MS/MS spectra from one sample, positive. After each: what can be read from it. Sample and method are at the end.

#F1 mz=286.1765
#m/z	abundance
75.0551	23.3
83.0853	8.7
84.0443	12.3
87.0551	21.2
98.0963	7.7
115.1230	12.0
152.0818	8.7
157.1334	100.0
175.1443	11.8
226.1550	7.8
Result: Likely formula C13H23N3O4 ([M+H]+, ion C13H24N3O4+). This scan alone may not settle the call. Confidence 0.85. RT 2.5 min.
Structure candidates for C13H23N3O4 [M+H]+, most likely first: Gly-Pro-Ile, CCC(C)C(NC(=O)C1CCCN1C(=O)CN)C(=O)O, p=0.13 | Gly-Pro-Leu, CC(C)CC(NC(=O)C1CCCN1C(=O)CN)C(=O)O, p=0.08 | none of these, p=0.79
Peaks: m/z 226.1550 C11H20N3O2+ (C2H4O2 lost) | m/z 175.1443 C8H19N2O2+ (C5H5NO2 lost) | m/z 157.1334 C8H17N2O+ (C5H7NO3 lost) | m/z 152.0818 C7H10N3O+ (C6H14O3 lost) | m/z 115.1230 C6H15N2+ (C7H9NO4 lost) | m/z 98.0963 C6H12N+ (C7H12N2O4 lost) | m/z 87.0551 C3H7N2O+ (C10H17NO3 lost) | m/z 84.0443 C4H6NO+ | m/z 83.0853 C6H11+ | m/z 75.0551 C2H7N2O+

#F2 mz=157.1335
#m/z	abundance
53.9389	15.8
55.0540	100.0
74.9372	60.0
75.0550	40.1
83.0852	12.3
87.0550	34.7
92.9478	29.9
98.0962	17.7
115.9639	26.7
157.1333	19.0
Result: Likely formula C8H16N2O ([M+H]+, ion C8H17N2O+). Confidence 0.82. RT 2.5 min.
Peaks: m/z 157.1333 precursor | m/z 98.0962 C6H12N+ (C2H5NO lost) | m/z 87.0550 C3H7N2O+ (C5H10 lost) | m/z 83.0852 C6H11+ (C2H6N2O lost) | m/z 75.0550 C2H7N2O+ (C6H10 lost) | m/z 55.0540 C4H7+ (C4H10N2O lost)

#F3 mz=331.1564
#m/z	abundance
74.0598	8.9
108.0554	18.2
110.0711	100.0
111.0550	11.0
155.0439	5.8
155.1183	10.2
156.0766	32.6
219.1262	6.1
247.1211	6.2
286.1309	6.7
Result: Low-mass fragments fit 156.0766 C6H10N3O2+, 111.0550 C5H7N2O+, 110.0711 C5H8N3+, 108.0554 C5H6N3+, 74.0598 C3H8NO+. Commonly read as 110.0711 (histidine immonium), though other structures fit. No confident formula. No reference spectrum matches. RT 2.5 min.

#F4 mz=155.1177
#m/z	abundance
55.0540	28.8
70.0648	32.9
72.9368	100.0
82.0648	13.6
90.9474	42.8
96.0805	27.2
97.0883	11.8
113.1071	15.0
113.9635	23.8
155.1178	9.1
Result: Best ion formula, uncertain: C8H15N2O+. Much of the strong signal is not assigned to this ion. RT 2.6 min.

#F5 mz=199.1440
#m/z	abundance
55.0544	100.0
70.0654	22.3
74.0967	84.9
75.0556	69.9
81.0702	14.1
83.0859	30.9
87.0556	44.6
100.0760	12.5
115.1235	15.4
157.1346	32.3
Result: Likely formula C10H18N2O2 ([M+H]+, ion C10H19N2O2+). Confidence 0.80. RT 2.6 min.
Peaks: m/z 115.1235 C6H15N2+ (C4H4O2 lost) | m/z 100.0760 C5H10NO+ (C5H9NO lost) | m/z 87.0556 C3H7N2O+ (C7H12O lost) | m/z 83.0859 C6H11+ (C4H8N2O2 lost) | m/z 81.0702 C6H9+ (C4H10N2O2 lost) | m/z 75.0556 C2H7N2O+ (C8H12O lost) | m/z 74.0967 C4H12N+ (C6H7NO2 lost) | m/z 70.0654 C4H8N+ (C6H11NO2 lost) | m/z 55.0544 C4H7+ (C6H12N2O2 lost)

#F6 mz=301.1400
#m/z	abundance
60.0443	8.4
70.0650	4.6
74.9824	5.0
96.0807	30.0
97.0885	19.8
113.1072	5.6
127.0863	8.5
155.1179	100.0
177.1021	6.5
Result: Best ion formula, uncertain: C13H21N2O6+. Another ion of the same compound would help confirm this. Confidence 0.69. RT 2.6 min.
Peaks: m/z 177.1021 C10H13N2O+ (C3H8O5 lost) | m/z 155.1179 C8H15N2O+ (C5H6O5 lost) | m/z 127.0863 C6H11N2O+ (C7H10O5 lost) | m/z 113.1072 C6H13N2+ (C7H8O6 lost) | m/z 96.0807 C6H10N+ | m/z 70.0650 C4H8N+ | m/z 60.0443 C2H6NO+

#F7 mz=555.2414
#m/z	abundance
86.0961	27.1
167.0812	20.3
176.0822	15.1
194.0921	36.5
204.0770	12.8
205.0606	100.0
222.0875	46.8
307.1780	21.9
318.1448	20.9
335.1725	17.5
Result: Low-mass fragments fit 167.0812 C8H11N2O2+, 86.0961 C5H12N+. Commonly read as 86.0961 (leucine or isoleucine immonium), though other structures fit. No confident formula. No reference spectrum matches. RT 2.4 min.

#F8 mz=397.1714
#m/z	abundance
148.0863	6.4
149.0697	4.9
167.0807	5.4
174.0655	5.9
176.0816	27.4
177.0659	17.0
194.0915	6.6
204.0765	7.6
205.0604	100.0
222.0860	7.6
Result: Likely formula C17H24N4O7 ([M+H]+, ion C17H25N4O7+). Class: Carboxylic acids and derivatives. Confidence 0.81. RT 2.4 min.
Peaks: m/z 222.0860 C10H12N3O3+ (C7H13NO4 lost) | m/z 205.0604 C10H9N2O3+ (C7H16N2O4 lost) | m/z 204.0765 C10H10N3O2+ (C7H15NO5 lost) | m/z 194.0915 C9H12N3O2+ | m/z 177.0659 C9H9N2O2+ | m/z 176.0816 C9H10N3O+ | m/z 174.0655 C9H8N3O+ | m/z 167.0807 C8H11N2O2+ | m/z 149.0697 C8H9N2O+ | m/z 148.0863 C8H10N3+

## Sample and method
Source: Amycolatopsis japonicum
Mass spectrometer: Orbitrap ID-X
Preparation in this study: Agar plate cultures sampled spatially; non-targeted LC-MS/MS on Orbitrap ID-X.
Sample metadata: genotype: EDDS gene deletion mutant; setting: agar plate
Study: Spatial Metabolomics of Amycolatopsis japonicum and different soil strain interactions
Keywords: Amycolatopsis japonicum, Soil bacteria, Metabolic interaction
